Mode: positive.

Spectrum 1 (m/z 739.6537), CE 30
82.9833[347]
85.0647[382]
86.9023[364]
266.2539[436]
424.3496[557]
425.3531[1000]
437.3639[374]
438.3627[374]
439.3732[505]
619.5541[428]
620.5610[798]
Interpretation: Ion formula probably C44H87N2O6+. This ion alone may not settle the call. The spectrum may be mixed. Retention 19.6 min.

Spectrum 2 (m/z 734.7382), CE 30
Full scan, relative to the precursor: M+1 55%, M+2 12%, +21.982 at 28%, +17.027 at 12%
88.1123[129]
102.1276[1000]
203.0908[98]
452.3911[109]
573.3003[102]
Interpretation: Candidate ion formulas, none certain: C48H96NO3+ (score 0.75, explains 59%). Under C48H96NO3+: assigned ions: 102.1276 C6H16N+, 88.1123 C5H14N+. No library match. Retention 19.6 min.

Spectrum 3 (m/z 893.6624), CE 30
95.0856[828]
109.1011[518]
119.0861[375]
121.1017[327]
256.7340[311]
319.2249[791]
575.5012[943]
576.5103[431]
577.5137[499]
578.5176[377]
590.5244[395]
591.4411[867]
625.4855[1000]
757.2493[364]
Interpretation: Ion formula probably C57H90NaO6+. This ion alone may not settle the call. Estimated probability 0.83. The spectrum may be mixed. Retention 19.6 min.
Annotated peaks: m/z 591.4411 C39H59O4+ | m/z 576.5103 C37H68O4+• | m/z 121.1017 C9H13+ | m/z 119.0861 C9H11+ | m/z 109.1011 C8H13+ | m/z 95.0856 C7H11+

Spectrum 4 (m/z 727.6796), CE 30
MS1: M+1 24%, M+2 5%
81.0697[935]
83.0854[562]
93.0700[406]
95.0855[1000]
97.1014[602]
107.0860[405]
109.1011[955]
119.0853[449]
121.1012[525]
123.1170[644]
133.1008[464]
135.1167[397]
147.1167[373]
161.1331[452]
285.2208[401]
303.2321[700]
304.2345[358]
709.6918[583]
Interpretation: Small ions: 147.1167 C11H15+, 135.1167 C10H15+, 133.1008 C10H13+, 123.1170 C9H15+, 121.1012 C9H13+, 119.0853 C9H11+, 109.1011 C8H13+, 97.1014 C7H13+, 95.0855 C7H11+, 93.0700 C7H9+, 83.0854 C6H11+, 81.0697 C6H9+. Candidate ion formulas, none certain: C45H91O6+ (score 0.38, explains 74%). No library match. Retention 19.6 min.

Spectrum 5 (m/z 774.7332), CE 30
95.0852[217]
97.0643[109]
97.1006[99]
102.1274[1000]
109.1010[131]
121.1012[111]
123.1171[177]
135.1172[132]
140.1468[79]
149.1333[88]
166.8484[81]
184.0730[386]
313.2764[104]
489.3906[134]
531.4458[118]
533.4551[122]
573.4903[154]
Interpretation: Small ions: 121.1012 C9H13+, 109.1010 C8H13+, 102.1274 C6H16N+, 97.1006 C7H13+, 97.0643 C6H9O+, 95.0852 C7H11+. Formula: undetermined. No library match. The spectrum may be mixed. Retention 19.6 min.

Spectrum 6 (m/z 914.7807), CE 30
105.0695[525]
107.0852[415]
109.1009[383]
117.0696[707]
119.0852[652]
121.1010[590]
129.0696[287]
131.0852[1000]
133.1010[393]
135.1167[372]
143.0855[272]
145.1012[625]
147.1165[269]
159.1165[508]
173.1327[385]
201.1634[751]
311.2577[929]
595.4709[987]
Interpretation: Ion formula probably C57H104NO7+. The spectrum may be mixed. Retention 19.6 min.
Annotated peaks: m/z 311.2577 C19H35O3+ | m/z 201.1634 C15H21+ | m/z 173.1327 C13H17+ | m/z 159.1165 C12H15+ | m/z 147.1165 C11H15+ | m/z 145.1012 C11H13+ | m/z 143.0855 C11H11+ | m/z 135.1167 C10H15+ | m/z 133.1010 C10H13+ | m/z 131.0852 C10H11+ | m/z 129.0696 C10H9+ | m/z 121.1010 C9H13+ | m/z 119.0852 C9H11+ | m/z 117.0696 C9H9+ | m/z 109.1009 C8H13+ | m/z 107.0852 C8H11+ | m/z 105.0695 C8H9+

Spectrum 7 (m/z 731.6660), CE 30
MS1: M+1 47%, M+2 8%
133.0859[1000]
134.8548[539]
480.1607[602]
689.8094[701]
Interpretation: Ion formula probably C46H87N2O4+. This ion alone may not settle the call. Retention 19.6 min.

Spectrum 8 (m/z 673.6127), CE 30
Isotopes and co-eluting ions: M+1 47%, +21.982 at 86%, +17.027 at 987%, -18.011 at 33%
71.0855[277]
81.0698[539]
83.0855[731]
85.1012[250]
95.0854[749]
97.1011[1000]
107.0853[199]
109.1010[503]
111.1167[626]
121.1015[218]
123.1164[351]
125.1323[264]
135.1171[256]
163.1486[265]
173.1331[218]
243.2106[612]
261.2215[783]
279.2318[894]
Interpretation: Ion formula probably C44H81O4+. Estimated probability 0.89. Retention 19.6 min.
Annotated peaks: m/z 279.2318 C18H31O2+ | m/z 261.2215 C18H29O+ | m/z 243.2106 C18H27+ | m/z 173.1331 C13H17+ | m/z 163.1486 C12H19+ | m/z 135.1171 C10H15+ | m/z 125.1323 C9H17+ | m/z 123.1164 C9H15+ | m/z 121.1015 C9H13+ | m/z 111.1167 C8H15+ | m/z 109.1010 C8H13+ | m/z 107.0853 C8H11+ | m/z 97.1011 C7H13+ | m/z 95.0854 C7H11+ | m/z 85.1012 C6H13+ | m/z 83.0855 C6H11+ | m/z 81.0698 C6H9+ | m/z 71.0855 C5H11+

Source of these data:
Organism or sample type: Caenorhabditis elegans
Acquired on: Thermo Orbitrap ID-X Tribrid
Study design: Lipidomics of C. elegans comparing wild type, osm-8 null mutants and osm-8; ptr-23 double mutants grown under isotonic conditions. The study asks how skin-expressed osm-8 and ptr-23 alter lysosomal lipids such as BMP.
Material: whole worms (day 1 adults)
Time: day 1 adult
Genotype: wild type
Medium: NGM plates with OP50, 51 mM NaCl
Method: positive mode lipidomics, C18
Title: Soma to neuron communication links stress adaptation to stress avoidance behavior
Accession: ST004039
